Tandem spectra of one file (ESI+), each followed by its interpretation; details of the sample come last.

{"id": "S1", "precursor_mz": 342.1557, "masses": [110.071, 111.068, 113.962, 115.057, 137.099, 144.100, 148.986, 154.934, 165.078, 167.057, 177.166, 186.913, 188.078, 203.020, 211.143, 212.969, 214.928, 222.043, 224.115, 230.937, 239.046, 241.160, 256.977, 269.222, 272.011, 283.241, 284.297, 287.213, 298.113, 321.086, 323.699, 324.142, 325.151, 326.011, 333.764, 342.156], "heights": [999, 85, 68, 99, 90, 85, 90, 135, 135, 99, 56, 76, 82, 119, 104, 62, 82, 85, 87, 96, 68, 107, 87, 90, 54, 102, 56, 110, 107, 96, 56, 79, 62, 79, 73, 731], "ann": ["C5H8N3+", "", "", "", "", "", "", "", "C9H11NO2+•", "", "", "", "C5H10N5O3+", "", "", "", "", "", "", "", "", "", "", "", "", "", "", "", "", "", "", "", "", "", "", "precursor"]}
Assignment: Composition C17H20N5O3+; not identified further. A better scan would help confirm this. (p = 0.97). Retention time: 1.6 min.

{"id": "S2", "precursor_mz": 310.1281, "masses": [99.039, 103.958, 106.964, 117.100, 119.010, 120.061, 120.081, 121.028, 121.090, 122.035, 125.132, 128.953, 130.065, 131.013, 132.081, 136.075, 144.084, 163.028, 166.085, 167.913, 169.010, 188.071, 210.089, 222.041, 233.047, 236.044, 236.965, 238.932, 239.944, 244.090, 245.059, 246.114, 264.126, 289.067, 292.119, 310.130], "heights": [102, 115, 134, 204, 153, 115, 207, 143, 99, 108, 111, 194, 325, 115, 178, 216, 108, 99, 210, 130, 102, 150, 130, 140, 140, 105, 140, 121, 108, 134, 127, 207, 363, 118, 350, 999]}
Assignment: Best ion formula, uncertain: C15H20NO6+. Retention time: 1.6 min.

{"id": "S3", "precursor_mz": 166.0866, "masses": [84.960, 103.056, 110.035, 120.081, 121.085, 124.088, 125.986, 128.032, 131.055, 166.088], "heights": [41, 25, 59, 999, 49, 31, 23, 22, 28, 295], "ann": ["", "", "", "C8H10N+ (loss of CH2O2)", "", "", "", "", "", "precursor"]}
Assignment: Composition C9H12NO2+; not identified further. A better scan would help confirm this. (p = 0.98). Retention time: 1.6 min.
Ranked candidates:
  Cinnamic acid, O=C(O)C=Cc1ccccc1 as [M+NH4]+ (30%)
  Phenylalanine, NC(Cc1ccccc1)C(=O)O as [M+H]+ (4%)
  something else (66%)

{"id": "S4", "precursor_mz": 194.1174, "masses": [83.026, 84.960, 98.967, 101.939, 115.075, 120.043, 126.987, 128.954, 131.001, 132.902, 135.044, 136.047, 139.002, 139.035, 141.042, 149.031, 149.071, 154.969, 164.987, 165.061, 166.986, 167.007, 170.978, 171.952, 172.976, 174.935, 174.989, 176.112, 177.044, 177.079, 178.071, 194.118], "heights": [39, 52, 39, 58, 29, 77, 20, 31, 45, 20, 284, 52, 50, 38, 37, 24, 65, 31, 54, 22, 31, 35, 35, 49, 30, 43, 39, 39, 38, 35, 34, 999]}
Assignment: C11H16NO2+; most likely C11H15NO2 as [M+H]+. No structure assigned. Retention time: 1.7 min.

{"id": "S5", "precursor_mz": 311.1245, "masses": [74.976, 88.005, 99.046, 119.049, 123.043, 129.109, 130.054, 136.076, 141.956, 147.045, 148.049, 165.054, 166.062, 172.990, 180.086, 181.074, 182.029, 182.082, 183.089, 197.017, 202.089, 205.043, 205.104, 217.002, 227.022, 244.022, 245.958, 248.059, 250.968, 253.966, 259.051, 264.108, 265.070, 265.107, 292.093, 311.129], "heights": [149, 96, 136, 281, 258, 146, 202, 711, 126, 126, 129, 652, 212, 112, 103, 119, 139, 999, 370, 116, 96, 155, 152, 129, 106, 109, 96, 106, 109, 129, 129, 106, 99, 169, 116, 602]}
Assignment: Mass differences fit C5H7NO3 to 182.082. Small ions: 136.076 C8H10NO+. Possible markers: 136.076 (tyrosine immonium). No formula scored well. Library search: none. Retention time: 1.7 min.

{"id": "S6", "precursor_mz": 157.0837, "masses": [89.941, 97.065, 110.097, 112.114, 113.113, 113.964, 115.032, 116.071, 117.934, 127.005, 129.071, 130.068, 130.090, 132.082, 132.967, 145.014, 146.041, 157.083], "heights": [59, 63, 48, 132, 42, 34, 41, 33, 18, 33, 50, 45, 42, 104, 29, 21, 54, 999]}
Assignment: No formula scored well. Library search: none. Retention time: 1.8 min.

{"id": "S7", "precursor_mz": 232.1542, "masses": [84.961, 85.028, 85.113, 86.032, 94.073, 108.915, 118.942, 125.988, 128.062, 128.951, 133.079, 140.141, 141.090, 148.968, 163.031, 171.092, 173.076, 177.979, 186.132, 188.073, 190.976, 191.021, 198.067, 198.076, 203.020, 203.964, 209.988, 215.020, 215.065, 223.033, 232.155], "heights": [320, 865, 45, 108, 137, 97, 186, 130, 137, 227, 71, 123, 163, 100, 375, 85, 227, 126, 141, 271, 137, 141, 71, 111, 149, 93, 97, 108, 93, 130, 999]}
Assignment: Best ion formula, uncertain: C11H22NO4+. Much of the strong signal is not assigned to this ion. Retention time: 1.8 min.

{"id": "S8", "precursor_mz": 181.0722, "masses": [88.932, 97.969, 103.035, 105.033, 110.070, 111.075, 113.961, 114.982, 120.978, 121.076, 124.051, 125.055, 128.022, 135.003, 135.064, 136.079, 137.075, 138.066, 139.068, 139.962, 141.959, 157.051, 158.044, 159.972, 166.051, 174.981, 181.072], "heights": [7, 11, 8, 35, 16, 8, 25, 7, 8, 9, 134, 18, 10, 8, 13, 7, 7, 134, 13, 6, 12, 12, 8, 53, 7, 8, 999], "ann": ["", "", "", "", "C5H8N3+ (loss of C2HNO2)", "", "", "", "", "", "C5H6N3O+ (loss of C2H3NO)", "", "", "", "", "", "", "C6H8N3O+ (loss of HNCO)", "", "", "", "", "", "", "", "", "precursor"]}
Assignment: [M+H]+ of C7H8N4O2; best candidate, uncertain: Theophylline, Cn1c(=O)c2[nH]cnc2n(C)c1=O. A better scan would help confirm this. (p = 0.55). Retention time: 1.8 min.
Ranked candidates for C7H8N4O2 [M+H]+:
  Theophylline, Cn1c(=O)c2[nH]cnc2n(C)c1=O (55%)
  Paraxanthine, Cn1c(O)nc2ncn(C)c2c1=O (10%)
  something else (35%)

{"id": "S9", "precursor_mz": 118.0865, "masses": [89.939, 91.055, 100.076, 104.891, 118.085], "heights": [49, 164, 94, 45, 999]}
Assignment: Composition C5H12NO2+; not identified further. Retention time: 1.8 min.

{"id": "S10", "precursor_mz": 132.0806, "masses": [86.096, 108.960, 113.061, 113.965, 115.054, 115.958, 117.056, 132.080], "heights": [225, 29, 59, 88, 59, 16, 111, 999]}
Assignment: Composition C9H10N+; not identified further. A better scan would help confirm this. Retention time: 1.8 min.

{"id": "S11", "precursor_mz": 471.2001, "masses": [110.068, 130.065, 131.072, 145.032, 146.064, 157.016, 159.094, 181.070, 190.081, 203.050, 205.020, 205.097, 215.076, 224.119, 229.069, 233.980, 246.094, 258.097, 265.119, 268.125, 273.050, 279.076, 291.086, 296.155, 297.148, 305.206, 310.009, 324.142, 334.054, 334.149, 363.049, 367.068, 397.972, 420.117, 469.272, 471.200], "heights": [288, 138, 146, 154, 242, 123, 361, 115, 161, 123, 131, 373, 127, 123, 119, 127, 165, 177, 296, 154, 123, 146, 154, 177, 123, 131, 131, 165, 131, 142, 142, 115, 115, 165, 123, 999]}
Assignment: Best ion formula, uncertain: C22H27N6O6+. A better scan would help confirm this. Retention time: 1.9 min.

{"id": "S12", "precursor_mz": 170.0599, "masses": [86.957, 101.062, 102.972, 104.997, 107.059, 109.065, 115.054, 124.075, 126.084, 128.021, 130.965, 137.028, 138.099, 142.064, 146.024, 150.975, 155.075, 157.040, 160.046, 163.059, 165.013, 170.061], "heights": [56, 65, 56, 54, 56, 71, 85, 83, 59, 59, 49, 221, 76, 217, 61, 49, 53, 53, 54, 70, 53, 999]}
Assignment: Composition C11H8NO+; not identified further. A better scan would help confirm this. Retention time: 1.9 min.

{"id": "S13", "precursor_mz": 367.1499, "masses": [118.064, 130.064, 132.080, 143.072, 144.082, 146.059, 147.065, 154.050, 156.082, 159.090, 162.078, 168.081, 170.062, 188.070, 189.074, 202.078, 205.094, 218.067, 229.100, 230.100, 237.111, 240.051, 247.106, 258.111, 262.990, 276.122, 289.053, 303.138, 313.121, 331.145, 332.112, 333.129, 349.092, 349.140, 350.155, 367.150], "heights": [119, 121, 89, 66, 110, 166, 62, 44, 198, 59, 59, 57, 86, 527, 117, 138, 186, 60, 300, 157, 47, 41, 100, 96, 48, 125, 46, 59, 58, 48, 200, 53, 69, 999, 110, 375], "ann": ["C8H8N+", "", "C9H10N+", "", "", "C9H8NO+", "", "C7H8NO3+", "", "", "", "C12H10N+", "", "C11H10NO2+", "", "C16H10+•", "", "", "", "", "C13H17O4+", "", "", "C15H16NO3+", "", "", "", "", "", "", "C17H18NO6+ (loss of H2O + NH3)", "", "", "C17H21N2O6+ (loss of H2O)", "", "precursor"]}
Assignment: [M+H]+ of C17H22N2O7; probably 1-beta-D-Glucopyranosyl-L-tryptophan, NC(Cc1cn(C2OC(CO)C(O)C(O)C2O)c2ccccc12)C(=O)O or a near isomer. (p = 0.78). Retention time: 1.9 min.
Ranked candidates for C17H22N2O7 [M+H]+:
  Tryptophan 2-C-mannoside, NC(Cc1c(C2OC(CO)C(O)C(O)C2O)[nH]c2ccccc12)C(=O)O (30%)
  1-beta-D-Glucopyranosyl-L-tryptophan, NC(Cc1cn(C2OC(CO)C(O)C(O)C2O)c2ccccc12)C(=O)O (22%)
  O=C(O)C1Cc2c([nH]c3ccccc23)C(C(O)C(O)C(O)C(O)CO)N1 (3%)
  something else (45%)

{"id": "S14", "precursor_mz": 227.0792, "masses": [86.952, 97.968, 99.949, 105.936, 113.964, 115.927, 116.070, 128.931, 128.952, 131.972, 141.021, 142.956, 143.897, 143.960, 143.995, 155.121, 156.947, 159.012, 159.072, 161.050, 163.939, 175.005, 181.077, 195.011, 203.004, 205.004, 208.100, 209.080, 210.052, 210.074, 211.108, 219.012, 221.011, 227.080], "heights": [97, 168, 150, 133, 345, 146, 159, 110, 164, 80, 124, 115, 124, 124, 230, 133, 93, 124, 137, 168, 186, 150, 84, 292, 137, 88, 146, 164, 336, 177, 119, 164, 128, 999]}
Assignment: Best ion formula, uncertain: C11H12N2NaO2+. This ion alone may not settle the call. Much of the strong signal is not assigned to this ion. Retention time: 1.9 min.

{"id": "S15", "precursor_mz": 118.0651, "masses": [91.054, 113.968, 118.064], "heights": [106, 24, 999], "ann": ["C7H7+ (loss of HCN)", "", "precursor"]}
Assignment: Composition C8H8N+; not identified further. A better scan would help confirm this. (p = 0.98). Retention time: 1.9 min.

{"id": "S16", "precursor_mz": 146.0602, "masses": [84.960, 86.097, 117.058, 118.065, 119.073, 146.060], "heights": [25, 40, 63, 644, 19, 999], "ann": ["", "", "", "C8H8N+ (loss of CO)", "", "precursor"]}
Assignment: Composition C9H8NO+; not identified further. A better scan would help confirm this. (p = 0.98). Retention time: 1.9 min.

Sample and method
Organism or sample type: Homo sapiens
MS platform: maXis 4G
Preparation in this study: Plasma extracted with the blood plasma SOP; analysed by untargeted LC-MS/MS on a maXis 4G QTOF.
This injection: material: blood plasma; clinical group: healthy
Dataset: Nobel twin study blood plasma
